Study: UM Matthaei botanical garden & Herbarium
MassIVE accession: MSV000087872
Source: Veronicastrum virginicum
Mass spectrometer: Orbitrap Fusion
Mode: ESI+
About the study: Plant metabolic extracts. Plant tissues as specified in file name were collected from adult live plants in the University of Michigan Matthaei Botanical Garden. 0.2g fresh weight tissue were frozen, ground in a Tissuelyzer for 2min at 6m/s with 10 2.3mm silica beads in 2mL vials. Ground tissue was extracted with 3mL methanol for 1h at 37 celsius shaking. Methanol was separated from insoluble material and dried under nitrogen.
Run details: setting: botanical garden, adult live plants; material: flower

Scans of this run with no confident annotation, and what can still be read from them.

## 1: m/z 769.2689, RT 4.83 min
  83.0497 (9) C5H7O+
  111.0443 (7) C6H7O2+
  131.0493 (18)
  147.0442 (16) C9H7O2+
  163.0390 (10) C9H7O3+
  185.0416 (6) C6H10NaO5+
  227.0540 (5) C8H12NaO6+
  235.7581 (5)
  238.9223 (3)
  277.1084 (5) C15H17O5+
  381.1181 (6)
  410.1342 (6) C21H23NaO7+•
  558.6660 (4)
  769.2682 (100) C37H46NaO16+ precursor
Assignment: Likely formula C37H46O16 ([M+Na]+, ion C37H46NaO16+). A better scan would help confirm this. Estimated probability 0.89.
Candidates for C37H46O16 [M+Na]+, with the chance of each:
COc1cc(C2OCC3C(c4cc(OC)c(OC(CO)C(O)c5ccc(OC6OC(CO)C(O)C(O)C6O)c(OC)c5)c(OC)c4)OCC23)ccc1O (in silico): 0.11
COc1cc(C2OC(c3cc(OC)c(OC(CO)C(O)c4ccc(OC5OC(CO)C(O)C(O)C5O)c(OC)c4)c(OC)c3)C3COCC23)ccc1O: 0.04
other: 0.85

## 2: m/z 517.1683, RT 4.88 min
  131.0491 (6)
  161.0595 (3) C10H9O2+
  162.0675 (5) C10H10O2+•
  163.0388 (3) C9H7O3+
  189.1275 (3) C13H17O+
  241.0683 (5) C9H14NaO6+
  321.0741 (3) C17H14NaO5+
  337.2167 (4)
  351.2309 (3)
  355.2261 (3)
  397.2354 (4)
  415.2468 (3)
  499.1573 (21) C24H28NaO10+ (H2O lost)
  517.1677 (100) C24H30NaO11+ precursor
Assignment: Likely formula C24H30O11 ([M+Na]+, ion C24H30NaO11+). Estimated probability 0.77.

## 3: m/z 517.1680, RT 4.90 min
  131.0486 (3)
  161.0594 (4) C10H9O2+
  162.0676 (11) C10H10O2+•
  163.0390 (6) C9H7O3+
  163.0754 (2) C10H11O2+
  177.0542 (2) C10H9O3+
  191.0340 (5) C10H7O4+
  241.0681 (4) C9H14NaO6+
  317.0991 (2) C15H18NaO6+
  321.0754 (5) C17H14NaO5+
  353.1075 (5)
  371.1120 (2) C18H20NaO7+
  499.1572 (22) C24H28NaO10+ (H2O lost)
  517.1677 (100) C24H30NaO11+ precursor
Assignment: Likely formula C24H30O11 ([M+Na]+, ion C24H30NaO11+). Estimated probability 0.80.

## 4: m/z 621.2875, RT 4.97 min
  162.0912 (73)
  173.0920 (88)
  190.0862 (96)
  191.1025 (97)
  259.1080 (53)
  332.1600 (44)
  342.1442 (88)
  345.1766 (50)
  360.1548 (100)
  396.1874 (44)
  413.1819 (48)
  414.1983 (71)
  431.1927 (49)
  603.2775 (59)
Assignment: Tentative formulas, best first: C28H41N6O10+ 0.13. Mass differences fit H2O to 603.2775. Low-mass fragments fit 173.0920 C7H13N2O3+.

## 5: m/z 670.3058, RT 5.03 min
  131.0492 (100)
  133.0649 (21) C9H9O+
  277.1069 (56) C15H17O5+
Assignment: Likely formula C32H44O14 ([M+NH4]+, ion C32H48NO14+). A better scan would help confirm this. Estimated probability 0.82.

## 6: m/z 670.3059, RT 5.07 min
  131.0492 (100)
  133.0650 (18) C9H9O+
  147.0441 (4) C9H7O2+
  277.1068 (58) C15H17O5+
Assignment: Likely formula C32H44O14 ([M+NH4]+, ion C32H48NO14+). A better scan would help confirm this. Estimated probability 0.89.

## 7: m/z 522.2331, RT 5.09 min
  131.0492 (100)
  277.1070 (27) C15H17O5+
  345.0979 (5) C18H17O7+
  346.1001 (14)
Assignment: Tentative composition C26H36NO10+. A better scan would help confirm this. Estimated probability 0.65.

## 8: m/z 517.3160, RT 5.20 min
  147.1168 (7) C11H15+
  189.1273 (12) C13H17O+
  323.2002 (5) C22H27O2+
  337.2157 (15) C23H29O2+
  341.2105 (5) C22H29O3+
  351.2314 (9) C24H31O2+
  355.2263 (17) C23H31O3+
  369.2422 (11) C24H33O3+
  379.2265 (8)
  397.2369 (18) C25H33O4+
  415.2476 (16) C25H35O5+
  499.1572 (29)
  499.3051 (11) C30H43O6+ (H2O lost)
  517.3158 (100) C30H45O7+ precursor
Assignment: Tentative composition C30H45O7+. Estimated probability 0.88.

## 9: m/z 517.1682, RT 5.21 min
  147.1167 (10) C11H15+
  187.1118 (7) C13H15O+
  189.1273 (18) C13H17O+
  323.2000 (8)
  337.2158 (21)
  351.2315 (13)
  355.2264 (25)
  369.2421 (15)
  379.2261 (11)
  397.2372 (24)
  415.2476 (22)
  499.1575 (34) C24H28NaO10+ (H2O lost)
  499.3056 (14)
  517.1679 (100) C24H30NaO11+ precursor
Assignment: Likely formula C24H30O11 ([M+Na]+, ion C24H30NaO11+). Estimated probability 0.86.

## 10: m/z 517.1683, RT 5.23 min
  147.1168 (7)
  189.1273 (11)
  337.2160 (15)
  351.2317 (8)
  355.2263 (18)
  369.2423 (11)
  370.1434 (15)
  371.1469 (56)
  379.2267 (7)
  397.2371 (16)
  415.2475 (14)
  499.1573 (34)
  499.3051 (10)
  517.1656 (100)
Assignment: Mass differences fit H2O to 499.1573. Low-mass fragments fit 147.1168 C11H15+.

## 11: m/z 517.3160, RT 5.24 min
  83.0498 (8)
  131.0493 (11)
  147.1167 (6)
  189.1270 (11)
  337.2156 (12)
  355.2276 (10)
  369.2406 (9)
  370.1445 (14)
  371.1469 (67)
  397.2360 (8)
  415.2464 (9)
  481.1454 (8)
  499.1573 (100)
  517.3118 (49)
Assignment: Likely formula C30H44O7 ([M+H]+, ion C30H45O7+).

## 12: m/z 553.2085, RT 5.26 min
  83.0497 (10) C5H7O+
  111.0443 (10) C6H7O2+
  131.0492 (100)
  277.0815 (16)
  277.1078 (8) C15H17O5+
Assignment: Tentative composition C30H33O10+. Estimated probability 0.64.
Candidates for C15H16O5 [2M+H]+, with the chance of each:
O=C(C=Cc1ccccc1)OC1COC2C(O)COC12: 0.30
other: 0.70

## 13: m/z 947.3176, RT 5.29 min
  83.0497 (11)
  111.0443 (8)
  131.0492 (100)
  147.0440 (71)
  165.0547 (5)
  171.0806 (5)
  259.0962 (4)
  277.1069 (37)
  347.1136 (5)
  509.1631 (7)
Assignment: Low-mass fragments fit 111.0443 C6H7O2+, 83.0497 C5H7O+.

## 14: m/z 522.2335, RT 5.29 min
  131.0492 (100)
  147.0440 (14) C9H7O2+
  246.0760 (8) C13H12NO4+
  277.1068 (27) C15H17O5+
Assignment: Likely formula C26H32O10 ([M+NH4]+, ion C26H36NO10+). A better scan would help confirm this. Estimated probability 0.87.

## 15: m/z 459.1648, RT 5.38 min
  69.0341 (5) C4H5O+
  83.0497 (5) C5H7O+
  95.0496 (4) C6H7O+
  111.0443 (11) C6H7O2+
  119.0493 (5) C8H7O+
  123.0442 (12) C7H7O2+
  131.0492 (100)
  137.0597 (6) C8H9O2+
  165.0546 (12) C9H9O3+
  183.0652 (6) C9H11O4+
  459.1645 (5) C24H27O9+ precursor
Assignment: Tentative composition C24H27O9+. Estimated probability 0.79.

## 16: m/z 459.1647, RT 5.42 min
  69.0341 (4) C4H5O+
  83.0498 (5) C5H7O+
  111.0444 (11) C6H7O2+
  119.0495 (5) C8H7O+
  123.0442 (12) C7H7O2+
  131.0492 (100)
  137.0597 (5) C8H9O2+
  147.0441 (4) C9H7O2+
  165.0544 (11) C9H9O3+
  183.0655 (7) C9H11O4+
  441.2070 (5)
  459.1651 (5) C24H27O9+ precursor
Assignment: Tentative composition C24H27O9+. Estimated probability 0.79.

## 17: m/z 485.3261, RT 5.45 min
  69.0721 (12)
  107.0879 (9)
  109.1036 (21)
  125.0985 (16)
  127.1142 (31)
  135.0829 (15)
  147.1193 (13)
  151.1143 (14)
  189.1274 (24) C13H17O+
  323.2003 (12) C22H27O2+
  341.2113 (10) C22H29O3+
  449.3045 (14) C30H41O3+ (2 H2O lost)
  467.3158 (61) C30H43O4+ (H2O lost)
  485.3260 (100) C30H45O5+ precursor
Assignment: Likely formula C30H44O5 ([M+H]+, ion C30H45O5+). Class: Steroids and steroid derivatives. Estimated probability 0.88.

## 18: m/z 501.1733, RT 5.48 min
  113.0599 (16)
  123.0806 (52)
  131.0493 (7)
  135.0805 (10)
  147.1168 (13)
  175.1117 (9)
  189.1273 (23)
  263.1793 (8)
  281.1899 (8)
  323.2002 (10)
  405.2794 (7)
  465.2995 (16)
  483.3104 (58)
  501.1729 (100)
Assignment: Low-mass fragments fit 147.1168 C11H15+, 113.0599 C6H9O2+.

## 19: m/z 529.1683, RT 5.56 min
  497.1417 (100) C24H26NaO10+ (CH4O lost)
  529.1682 (75) C25H30NaO11+ precursor
Assignment: Tentative composition C25H30NaO11+. This ion alone may not settle the call. Estimated probability 0.90.

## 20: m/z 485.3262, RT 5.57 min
  69.0705 (13) C5H9+
  107.0860 (10) C8H11+
  109.1015 (26) C8H13+
  125.0964 (15) C8H13O+
  127.1119 (41) C8H15O+
  135.0805 (14) C9H11O+
  147.1170 (13) C11H15+
  187.1116 (8) C13H15O+
  189.1276 (25) C13H17O+
  323.2004 (9) C22H27O2+
  341.2097 (18)
  449.3032 (14)
  467.3153 (52) C30H43O4+ (H2O lost)
  485.3256 (100) C30H45O5+ precursor
Assignment: Likely formula C30H44O5 ([M+H]+, ion C30H45O5+). Class: Steroids and steroid derivatives. Estimated probability 0.86.

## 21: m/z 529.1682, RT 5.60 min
  497.1415 (100) C24H26NaO10+ (CH4O lost)
  529.1680 (75) C25H30NaO11+ precursor
Assignment: Tentative composition C25H30NaO11+. This ion alone may not settle the call. Estimated probability 0.89.

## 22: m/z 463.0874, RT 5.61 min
  287.0548 (100) C15H11O6+
  301.0706 (13) C16H13O6+
  463.0868 (31) C21H19O12+ precursor
Assignment: [M+H]+ of C21H18O12; a weak lead is Luteolin 7-glucuronide, O=C(O)C1OC(Oc2cc(O)c3c(=O)cc(-c4ccc(O)c(O)c4)oc3c2)C(O)C(O)C1O or something close to it. Class: Flavonoids. Estimated probability 0.65.
Candidates, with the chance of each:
Scutellarein-7-glucuronide, O=C(O)C1OC(Oc2cc3oc(-c4ccc(O)cc4)cc(=O)c3c(O)c2O)C(O)C(O)C1O as [M+H]+: 0.16
Luteolin 7-glucuronide, O=C(O)C1OC(Oc2cc(O)c3c(=O)cc(-c4ccc(O)c(O)c4)oc3c2)C(O)C(O)C1O as [M+H]+: 0.12
O=C(O)C1OC(Oc2cc3c(O)cc(O)cc3[o+]c2-c2ccc(O)c(O)c2)C(O)C(O)C1O as [M]+: 0.06
Luteolin 3'-o-glucuronide, O=C(O)C1OC(Oc2cc(-c3cc(=O)c4c(O)cc(O)cc4o3)ccc2O)C(O)C(O)C1O as [M+H]+: 0.06
O=C(O)C1OC(Oc2cc(O)c3cc(O)c(-c4ccc(O)c(O)c4)[o+]c3c2)C(O)C(O)C1O as [M]+: 0.05
other: 0.55

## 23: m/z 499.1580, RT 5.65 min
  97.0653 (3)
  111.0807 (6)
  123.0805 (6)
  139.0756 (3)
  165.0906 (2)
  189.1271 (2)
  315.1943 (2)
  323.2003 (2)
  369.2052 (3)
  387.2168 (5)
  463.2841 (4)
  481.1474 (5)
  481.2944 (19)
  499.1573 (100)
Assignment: Tentative composition C24H28NaO10+.

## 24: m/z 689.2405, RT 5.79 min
  83.0497 (6) C5H7O+
  111.0446 (6) C6H7O2+
  131.0490 (46)
  133.0649 (4) C9H9O+
  147.0442 (5) C9H7O2+
  162.0554 (4)
  167.1388 (3)
  296.7104 (4)
  413.1372 (5)
  481.1698 (23)
  689.2418 (100) C32H42NaO15+ precursor
Assignment: Tentative composition C32H42NaO15+. A better scan would help confirm this. Estimated probability 0.71.

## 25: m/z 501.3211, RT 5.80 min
  83.0497 (18) C5H7O+
  113.0964 (27) C7H13O+
  123.0806 (46) C8H11O+
  149.0960 (20) C10H13O+
  189.1275 (46) C13H17O+
  201.0549 (16) C12H9O3+
  309.0760 (17)
  405.2777 (22) C28H37O2+ (C2H8O4 lost)
  423.2876 (23)
  441.2983 (21)
  447.2901 (18) C30H39O3+ (3 H2O lost)
  465.3000 (53) C30H41O4+ (2 H2O lost)
  483.3096 (100) C30H43O5+ (H2O lost)
  501.3174 (35) C30H45O6+ precursor
Assignment: Likely formula C30H44O6 ([M+H]+, ion C30H45O6+). Class: Steroids and steroid derivatives. Estimated probability 0.84.

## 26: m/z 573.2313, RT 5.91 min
  51.9883 (2)
  83.0500 (3) C5H7O+
  84.9859 (2)
  110.1012 (2)
  131.0493 (31)
  132.0527 (7)
  217.9259 (2)
  280.8870 (3)
  297.1336 (5) C15H21O6+
  365.1201 (3) C16H22NaO8+
  481.1481 (4)
  499.1577 (54) C24H28NaO10+ (C4H10O lost)
  555.2239 (5) C28H36NaO10+ (H2O lost)
  573.2316 (100) C28H38NaO11+ precursor
Assignment: Tentative composition C28H38NaO11+. Estimated probability 0.57.

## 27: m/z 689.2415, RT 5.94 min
  57.0089 (5)
  83.0498 (11) C5H7O+
  105.0336 (6) C7H5O+
  111.0450 (8) C6H7O2+
  131.0492 (42)
  147.0438 (45) C9H7O2+
  236.8756 (5)
  282.7441 (6)
  347.0950 (11) C12H20NaO10+
  358.6711 (5)
  360.7419 (5)
  509.1779 (9) C26H30NaO9+
  518.5222 (6)
  689.2419 (100) C32H42NaO15+ precursor
Assignment: Tentative composition C32H42NaO15+. Estimated probability 0.73.

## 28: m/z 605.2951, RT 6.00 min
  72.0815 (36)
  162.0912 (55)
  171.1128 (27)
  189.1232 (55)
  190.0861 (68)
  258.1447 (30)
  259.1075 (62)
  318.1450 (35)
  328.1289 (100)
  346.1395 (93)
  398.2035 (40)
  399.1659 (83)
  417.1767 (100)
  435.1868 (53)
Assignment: Low-mass fragments fit 72.0815 C4H10N+.

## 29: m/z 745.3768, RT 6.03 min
  131.0491 (19)
  147.0437 (5) C9H7O2+
  685.3553 (100) C36H54NaO11+ (C2H4O2 lost)
  745.3777 (47) C38H58NaO13+ precursor
Assignment: Tentative composition C38H58NaO13+. Estimated probability 0.83.
Candidates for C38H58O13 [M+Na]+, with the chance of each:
Arvenin II, CC(=O)OC(C)(C)CCC(=O)C(C)(O)C1C(O)CC2(C)C3CC=C4C(CC(OC5OC(CO)C(O)C(O)C5O)C(=O)C4(C)C)C3(C)C(=O)CC12C: 0.18
other: 0.82
